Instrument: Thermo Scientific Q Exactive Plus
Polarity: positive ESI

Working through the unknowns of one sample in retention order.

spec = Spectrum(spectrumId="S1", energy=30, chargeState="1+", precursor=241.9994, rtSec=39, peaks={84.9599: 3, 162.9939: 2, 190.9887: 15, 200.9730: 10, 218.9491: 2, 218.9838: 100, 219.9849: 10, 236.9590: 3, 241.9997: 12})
Likely inorganic or metal-containing ion.

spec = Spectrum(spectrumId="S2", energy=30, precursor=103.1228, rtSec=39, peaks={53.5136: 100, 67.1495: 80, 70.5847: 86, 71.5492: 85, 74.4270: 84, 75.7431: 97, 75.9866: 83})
Tentative composition C5H15N2+. May be an in-source fragment. Some main peaks are unassigned, so the spectrum may be mixed.

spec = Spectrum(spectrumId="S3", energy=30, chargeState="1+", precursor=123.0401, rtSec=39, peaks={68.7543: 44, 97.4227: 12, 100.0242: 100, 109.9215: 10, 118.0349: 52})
Probably not a sample metabolite as such: magnesium adduct ion, MgC4H7N2O+. This scan alone may not settle the call.

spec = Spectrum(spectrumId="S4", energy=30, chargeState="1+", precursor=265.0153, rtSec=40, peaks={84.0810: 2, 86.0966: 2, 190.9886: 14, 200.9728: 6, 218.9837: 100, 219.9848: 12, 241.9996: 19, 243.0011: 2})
Likely metal adduct ion.

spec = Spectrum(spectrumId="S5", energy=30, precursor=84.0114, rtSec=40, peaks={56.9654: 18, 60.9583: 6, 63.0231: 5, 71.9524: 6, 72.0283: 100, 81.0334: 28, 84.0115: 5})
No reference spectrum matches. Formula: undetermined. The spectrum may be mixed.

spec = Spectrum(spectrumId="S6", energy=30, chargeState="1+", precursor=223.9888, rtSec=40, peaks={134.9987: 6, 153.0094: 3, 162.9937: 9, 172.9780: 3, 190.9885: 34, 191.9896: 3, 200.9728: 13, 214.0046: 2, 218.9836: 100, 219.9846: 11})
Likely metal adduct ion.

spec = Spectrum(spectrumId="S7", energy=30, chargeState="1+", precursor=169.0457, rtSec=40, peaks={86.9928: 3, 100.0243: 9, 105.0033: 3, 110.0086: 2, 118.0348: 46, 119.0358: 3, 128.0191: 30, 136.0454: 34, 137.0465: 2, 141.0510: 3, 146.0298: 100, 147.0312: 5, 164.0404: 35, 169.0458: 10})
Probably not a sample metabolite as such: magnesium adduct ion, MgC5H9N2O3+.

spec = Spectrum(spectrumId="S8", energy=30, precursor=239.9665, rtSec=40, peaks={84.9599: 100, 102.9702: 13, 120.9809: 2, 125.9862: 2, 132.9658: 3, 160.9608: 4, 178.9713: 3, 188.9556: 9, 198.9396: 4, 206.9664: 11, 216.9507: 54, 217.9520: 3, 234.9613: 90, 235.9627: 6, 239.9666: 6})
Likely inorganic or metal-containing ion.

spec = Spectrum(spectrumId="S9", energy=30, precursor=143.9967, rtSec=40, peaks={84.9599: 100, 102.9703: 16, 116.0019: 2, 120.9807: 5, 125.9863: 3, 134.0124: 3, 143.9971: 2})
Probably not a sample metabolite as such: calcium adduct ion, CaC4H5N2Na+.

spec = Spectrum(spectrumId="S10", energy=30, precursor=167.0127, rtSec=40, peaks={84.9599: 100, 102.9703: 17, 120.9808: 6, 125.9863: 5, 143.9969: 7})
Likely inorganic or metal-containing ion.

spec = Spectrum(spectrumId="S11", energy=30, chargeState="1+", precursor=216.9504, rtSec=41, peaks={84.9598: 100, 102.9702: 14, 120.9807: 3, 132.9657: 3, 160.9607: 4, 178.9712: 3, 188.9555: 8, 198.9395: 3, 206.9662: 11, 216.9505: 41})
Likely inorganic or metal-containing ion.

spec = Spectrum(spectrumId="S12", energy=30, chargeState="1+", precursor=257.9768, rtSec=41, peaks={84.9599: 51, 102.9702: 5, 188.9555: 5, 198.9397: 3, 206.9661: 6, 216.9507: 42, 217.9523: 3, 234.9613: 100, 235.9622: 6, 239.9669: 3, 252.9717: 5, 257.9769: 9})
Likely inorganic or metal-containing ion.

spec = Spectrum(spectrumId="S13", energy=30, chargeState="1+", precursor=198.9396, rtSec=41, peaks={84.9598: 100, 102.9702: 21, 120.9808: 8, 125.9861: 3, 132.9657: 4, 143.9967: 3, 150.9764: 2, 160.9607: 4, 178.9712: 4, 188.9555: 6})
Likely inorganic or metal-containing ion.

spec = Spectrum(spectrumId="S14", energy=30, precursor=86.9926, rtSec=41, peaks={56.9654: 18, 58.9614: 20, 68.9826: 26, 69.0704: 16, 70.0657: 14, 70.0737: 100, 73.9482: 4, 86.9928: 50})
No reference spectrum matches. Formula: undetermined. Precursor loses H2O to 68.9826, C2H4 to 58.9614.

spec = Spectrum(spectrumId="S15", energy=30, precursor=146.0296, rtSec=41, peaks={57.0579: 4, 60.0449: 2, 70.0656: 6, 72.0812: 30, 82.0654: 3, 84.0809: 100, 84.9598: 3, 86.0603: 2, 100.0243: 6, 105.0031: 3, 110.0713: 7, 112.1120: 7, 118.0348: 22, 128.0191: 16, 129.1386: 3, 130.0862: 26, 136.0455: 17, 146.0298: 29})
Probably not a sample metabolite as such: magnesium adduct ion, MgC3H8NO4+.

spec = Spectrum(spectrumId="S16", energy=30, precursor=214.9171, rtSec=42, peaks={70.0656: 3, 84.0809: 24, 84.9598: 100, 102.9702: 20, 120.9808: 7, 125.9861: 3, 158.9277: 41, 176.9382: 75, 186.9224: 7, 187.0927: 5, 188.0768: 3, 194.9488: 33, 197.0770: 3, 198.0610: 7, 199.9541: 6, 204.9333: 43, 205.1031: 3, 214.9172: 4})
Likely inorganic or metal-containing ion.

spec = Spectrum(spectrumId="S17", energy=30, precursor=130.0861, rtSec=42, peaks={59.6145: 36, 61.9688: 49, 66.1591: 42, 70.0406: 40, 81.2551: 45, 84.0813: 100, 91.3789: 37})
C6H12NO2+; most likely C6H11NO2 as [M+H]+. No structure assigned. Some main peaks are unassigned, so the spectrum may be mixed.

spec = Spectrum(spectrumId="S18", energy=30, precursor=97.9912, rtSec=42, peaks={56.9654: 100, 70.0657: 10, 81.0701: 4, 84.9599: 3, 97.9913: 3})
Likely inorganic or metal-containing ion.

spec = Spectrum(spectrumId="S19", energy=30, chargeState="1+", precursor=133.0970, rtSec=43, peaks={50.7219: 3, 51.1126: 3, 62.1698: 3, 70.0657: (100, "C4H8N+ (loss of CH5NO2)"), 70.5836: 4, 72.4797: 4, 82.7409: 3, 102.6801: 3, 115.0870: (5, "C5H11N2O+ (loss of H2O)"), 116.0708: (29, "C5H10NO2+ (loss of NH3)")})
[M+H]+ of C5H12N2O2, probably Ornithine, NCCCC(N)C(=O)O. Class: Carboxylic acids and derivatives.
Structure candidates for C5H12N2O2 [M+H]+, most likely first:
  Ornithine, NCCCC(N)C(=O)O: 0.83
  none of these: 0.17

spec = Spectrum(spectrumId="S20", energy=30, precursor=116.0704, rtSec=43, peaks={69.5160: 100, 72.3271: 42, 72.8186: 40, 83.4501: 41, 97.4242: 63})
Composition C5H10NO2+; not identified further. May be an in-source fragment. Some main peaks are unassigned, so the spectrum may be mixed.

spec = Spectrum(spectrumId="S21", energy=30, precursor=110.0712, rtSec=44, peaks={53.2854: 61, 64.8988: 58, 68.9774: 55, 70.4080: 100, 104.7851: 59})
Composition C5H8N3+; not identified further. May be an in-source fragment. Some main peaks are unassigned, so the spectrum may be mixed. The spectrum may be mixed.

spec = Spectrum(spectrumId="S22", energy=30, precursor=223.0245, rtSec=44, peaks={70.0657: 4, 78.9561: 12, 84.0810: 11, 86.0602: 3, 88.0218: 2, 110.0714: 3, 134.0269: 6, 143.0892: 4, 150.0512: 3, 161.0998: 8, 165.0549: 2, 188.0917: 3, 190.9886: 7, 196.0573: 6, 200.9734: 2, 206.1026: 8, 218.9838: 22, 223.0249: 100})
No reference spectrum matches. Formula: undetermined.

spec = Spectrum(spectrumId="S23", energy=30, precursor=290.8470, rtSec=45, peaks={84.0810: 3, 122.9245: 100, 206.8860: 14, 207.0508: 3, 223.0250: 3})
Likely inorganic or metal-containing ion.

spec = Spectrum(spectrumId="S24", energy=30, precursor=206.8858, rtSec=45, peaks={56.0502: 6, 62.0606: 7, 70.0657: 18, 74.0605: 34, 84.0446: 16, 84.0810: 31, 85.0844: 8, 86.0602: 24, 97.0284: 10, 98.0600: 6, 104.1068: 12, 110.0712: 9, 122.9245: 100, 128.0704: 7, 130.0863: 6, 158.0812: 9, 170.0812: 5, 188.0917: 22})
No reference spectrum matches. Formula: undetermined.

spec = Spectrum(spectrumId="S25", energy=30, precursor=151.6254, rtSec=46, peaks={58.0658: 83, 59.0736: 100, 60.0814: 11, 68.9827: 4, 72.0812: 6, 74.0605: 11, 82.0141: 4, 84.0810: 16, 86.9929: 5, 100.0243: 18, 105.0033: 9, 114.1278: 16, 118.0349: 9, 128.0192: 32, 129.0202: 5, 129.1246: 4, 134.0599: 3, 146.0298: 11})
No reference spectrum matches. Formula: undetermined.
